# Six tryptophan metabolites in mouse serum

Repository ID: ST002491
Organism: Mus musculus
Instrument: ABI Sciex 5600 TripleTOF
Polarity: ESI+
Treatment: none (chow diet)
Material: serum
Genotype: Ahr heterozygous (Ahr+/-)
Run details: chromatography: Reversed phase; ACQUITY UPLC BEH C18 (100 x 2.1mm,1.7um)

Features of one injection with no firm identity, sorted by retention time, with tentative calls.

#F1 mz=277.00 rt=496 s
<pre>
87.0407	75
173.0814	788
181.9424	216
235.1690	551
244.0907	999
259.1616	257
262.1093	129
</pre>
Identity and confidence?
Reads as inorganic or metal-containing ion. This scan alone may not settle the call.

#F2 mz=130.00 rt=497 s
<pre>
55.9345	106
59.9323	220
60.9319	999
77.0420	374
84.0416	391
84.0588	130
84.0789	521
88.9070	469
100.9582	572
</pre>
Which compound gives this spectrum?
Reads as inorganic or metal-containing ion.

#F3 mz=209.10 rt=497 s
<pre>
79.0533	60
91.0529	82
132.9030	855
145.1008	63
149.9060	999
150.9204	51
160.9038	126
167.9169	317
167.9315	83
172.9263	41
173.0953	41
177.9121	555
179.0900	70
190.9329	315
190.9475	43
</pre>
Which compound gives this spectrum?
Reads as inorganic or metal-containing ion.

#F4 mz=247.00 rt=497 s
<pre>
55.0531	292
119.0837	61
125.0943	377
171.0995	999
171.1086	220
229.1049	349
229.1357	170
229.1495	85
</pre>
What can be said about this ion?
Reads as inorganic or metal-containing ion. This scan alone may not settle the call.

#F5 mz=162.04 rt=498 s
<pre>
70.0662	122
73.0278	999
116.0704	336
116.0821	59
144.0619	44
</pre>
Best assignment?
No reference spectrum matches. No formula scored well.

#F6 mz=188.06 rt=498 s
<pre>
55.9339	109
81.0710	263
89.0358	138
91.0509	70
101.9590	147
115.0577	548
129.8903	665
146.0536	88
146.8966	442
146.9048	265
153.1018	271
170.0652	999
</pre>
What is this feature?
Reads as inorganic or metal-containing ion. This scan alone may not settle the call.

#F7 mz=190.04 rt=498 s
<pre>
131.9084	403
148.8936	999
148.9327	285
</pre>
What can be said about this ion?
Reads as inorganic or metal-containing ion. This scan alone may not settle the call.

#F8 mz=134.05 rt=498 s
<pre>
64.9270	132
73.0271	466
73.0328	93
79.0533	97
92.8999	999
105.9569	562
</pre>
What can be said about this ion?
Reads as inorganic or metal-containing ion. This scan alone may not settle the call.

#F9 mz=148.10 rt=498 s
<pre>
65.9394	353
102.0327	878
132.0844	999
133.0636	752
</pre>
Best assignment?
Reads as inorganic or metal-containing ion. This scan alone may not settle the call.

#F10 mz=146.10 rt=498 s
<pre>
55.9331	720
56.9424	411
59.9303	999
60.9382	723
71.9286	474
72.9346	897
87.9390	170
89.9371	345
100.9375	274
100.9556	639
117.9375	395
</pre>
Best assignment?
Reads as inorganic or metal-containing ion.

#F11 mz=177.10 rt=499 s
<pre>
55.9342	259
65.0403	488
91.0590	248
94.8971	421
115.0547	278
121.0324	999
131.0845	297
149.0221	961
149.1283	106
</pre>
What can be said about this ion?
Reads as inorganic or metal-containing ion. This scan alone may not settle the call.

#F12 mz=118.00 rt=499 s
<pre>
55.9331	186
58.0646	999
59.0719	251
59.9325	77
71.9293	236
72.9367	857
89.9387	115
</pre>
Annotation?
Reads as inorganic or metal-containing ion.

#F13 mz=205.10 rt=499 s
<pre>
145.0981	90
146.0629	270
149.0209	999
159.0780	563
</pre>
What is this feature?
Reads as inorganic or metal-containing ion. This scan alone may not settle the call. The spectrum may be mixed.

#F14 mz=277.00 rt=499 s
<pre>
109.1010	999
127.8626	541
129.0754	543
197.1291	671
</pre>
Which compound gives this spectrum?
Reads as inorganic or metal-containing ion. This scan alone may not settle the call.

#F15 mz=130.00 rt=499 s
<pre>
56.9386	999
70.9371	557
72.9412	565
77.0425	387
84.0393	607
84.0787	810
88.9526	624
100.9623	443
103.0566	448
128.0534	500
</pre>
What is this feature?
Reads as inorganic or metal-containing ion. This scan alone may not settle the call.

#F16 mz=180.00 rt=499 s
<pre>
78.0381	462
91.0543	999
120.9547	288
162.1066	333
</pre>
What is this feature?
Reads as inorganic or metal-containing ion. This scan alone may not settle the call.

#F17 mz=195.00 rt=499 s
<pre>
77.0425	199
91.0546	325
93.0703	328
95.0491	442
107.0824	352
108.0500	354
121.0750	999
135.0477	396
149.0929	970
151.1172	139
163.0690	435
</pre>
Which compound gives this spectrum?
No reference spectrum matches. No formula scored well.

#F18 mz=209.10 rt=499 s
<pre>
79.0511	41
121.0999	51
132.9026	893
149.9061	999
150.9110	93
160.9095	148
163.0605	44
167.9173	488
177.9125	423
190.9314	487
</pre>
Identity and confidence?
Reads as inorganic or metal-containing ion.

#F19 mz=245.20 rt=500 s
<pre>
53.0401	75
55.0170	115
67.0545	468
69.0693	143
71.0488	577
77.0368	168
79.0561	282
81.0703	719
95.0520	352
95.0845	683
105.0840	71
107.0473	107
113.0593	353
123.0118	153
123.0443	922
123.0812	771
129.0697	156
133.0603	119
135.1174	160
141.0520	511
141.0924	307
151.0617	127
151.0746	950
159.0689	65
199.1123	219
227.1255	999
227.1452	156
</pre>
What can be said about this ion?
Reads as inorganic or metal-containing ion. This scan alone may not settle the call.
